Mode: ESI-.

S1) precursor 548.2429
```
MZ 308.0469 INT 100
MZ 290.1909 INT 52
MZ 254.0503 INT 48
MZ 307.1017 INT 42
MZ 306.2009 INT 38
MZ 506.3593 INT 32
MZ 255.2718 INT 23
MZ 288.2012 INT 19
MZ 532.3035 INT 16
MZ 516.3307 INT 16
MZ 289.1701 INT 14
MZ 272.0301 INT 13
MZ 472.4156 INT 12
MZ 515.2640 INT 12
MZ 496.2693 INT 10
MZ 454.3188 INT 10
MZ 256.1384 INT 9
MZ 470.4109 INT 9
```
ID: Candidate ion formulas, none certain: C27H38N3O7S-, score 0.30. Elutes at 70.0 min. CE 35.

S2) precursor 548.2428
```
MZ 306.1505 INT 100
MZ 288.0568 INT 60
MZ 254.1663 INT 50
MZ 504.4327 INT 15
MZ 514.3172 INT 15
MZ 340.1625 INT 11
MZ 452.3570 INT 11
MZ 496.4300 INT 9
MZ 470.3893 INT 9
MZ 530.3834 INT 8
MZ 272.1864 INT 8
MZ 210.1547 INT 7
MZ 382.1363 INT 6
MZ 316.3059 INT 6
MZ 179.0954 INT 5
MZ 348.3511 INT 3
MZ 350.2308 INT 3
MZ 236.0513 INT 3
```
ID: Candidate ion formulas, none certain: C27H38N3O7S-, score 0.09. Elutes at 70.5 min. CE 35.

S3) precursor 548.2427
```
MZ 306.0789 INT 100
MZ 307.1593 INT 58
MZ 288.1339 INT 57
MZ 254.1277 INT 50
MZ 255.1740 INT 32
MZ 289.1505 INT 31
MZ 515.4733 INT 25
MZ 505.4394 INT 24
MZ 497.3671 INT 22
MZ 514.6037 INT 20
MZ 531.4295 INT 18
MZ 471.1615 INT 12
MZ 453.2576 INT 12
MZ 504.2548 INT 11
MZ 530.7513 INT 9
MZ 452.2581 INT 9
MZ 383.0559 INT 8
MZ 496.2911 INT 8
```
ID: Losses from the precursor: CO2 to 504.2548. Candidate ion formulas, none certain: C27H38N3O7S-, score 0.21. Elutes at 70.5 min. CE 35.

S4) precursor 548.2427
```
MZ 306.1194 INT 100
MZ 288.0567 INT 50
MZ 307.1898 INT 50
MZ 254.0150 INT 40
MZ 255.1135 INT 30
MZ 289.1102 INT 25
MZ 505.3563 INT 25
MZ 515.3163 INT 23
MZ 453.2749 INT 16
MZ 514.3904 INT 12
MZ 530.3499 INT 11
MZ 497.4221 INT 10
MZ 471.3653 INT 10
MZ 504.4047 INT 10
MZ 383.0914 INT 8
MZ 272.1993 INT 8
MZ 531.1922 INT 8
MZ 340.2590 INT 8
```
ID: Candidate ion formulas, none certain: C27H38N3O7S-, score 0.08. Elutes at 70.5 min. CE 35.

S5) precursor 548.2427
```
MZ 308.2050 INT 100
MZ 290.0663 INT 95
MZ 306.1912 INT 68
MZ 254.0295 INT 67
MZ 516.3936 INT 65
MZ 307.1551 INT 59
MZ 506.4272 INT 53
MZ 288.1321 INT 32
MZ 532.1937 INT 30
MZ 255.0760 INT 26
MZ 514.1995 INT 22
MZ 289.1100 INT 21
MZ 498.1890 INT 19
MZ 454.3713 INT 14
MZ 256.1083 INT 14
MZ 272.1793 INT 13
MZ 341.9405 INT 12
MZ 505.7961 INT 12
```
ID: Candidate ion formulas, none certain: C27H38N3O7S-, score 0.22. Elutes at 70.5 min. CE 35.

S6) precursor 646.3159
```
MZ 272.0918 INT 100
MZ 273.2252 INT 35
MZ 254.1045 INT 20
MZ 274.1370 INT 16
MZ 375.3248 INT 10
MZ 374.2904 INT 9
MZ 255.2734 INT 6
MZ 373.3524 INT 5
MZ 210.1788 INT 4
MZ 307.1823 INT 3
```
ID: Candidate ion formulas, none certain: C33H48N3O8S-, score 0.10. Elutes at 70.5 min. CE 35.

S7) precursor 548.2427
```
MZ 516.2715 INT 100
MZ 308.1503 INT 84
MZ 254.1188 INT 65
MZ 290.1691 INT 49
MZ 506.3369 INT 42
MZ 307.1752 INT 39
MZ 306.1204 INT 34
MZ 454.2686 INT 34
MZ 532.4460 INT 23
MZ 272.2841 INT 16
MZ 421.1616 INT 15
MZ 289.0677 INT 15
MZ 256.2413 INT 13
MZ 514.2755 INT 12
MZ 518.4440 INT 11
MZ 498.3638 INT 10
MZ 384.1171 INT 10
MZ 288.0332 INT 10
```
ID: Candidate ion formulas, none certain: C20H43N3O10PS-, score 0.24. Elutes at 70.6 min. CE 35.

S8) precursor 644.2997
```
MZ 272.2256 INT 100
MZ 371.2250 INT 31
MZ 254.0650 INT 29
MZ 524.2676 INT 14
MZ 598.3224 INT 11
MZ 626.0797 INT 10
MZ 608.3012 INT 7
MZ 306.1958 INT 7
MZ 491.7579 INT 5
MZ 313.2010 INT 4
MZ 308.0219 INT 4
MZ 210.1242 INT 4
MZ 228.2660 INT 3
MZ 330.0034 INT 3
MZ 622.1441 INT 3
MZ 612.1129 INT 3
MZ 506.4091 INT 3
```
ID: No annotation. Elutes at 70.6 min. CE 35.

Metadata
Listed for the study as a whole: Petroselinum crispum, blank sample
Instrument: LTQ-FT (Thermo Fisher Scientific)
Sample metadata: cultivar: Paramount; treatment: cultivation shelf grown; organism: Petroselinum crispum; tissue: root
Project: LC-MS analysis of parsley
Accession: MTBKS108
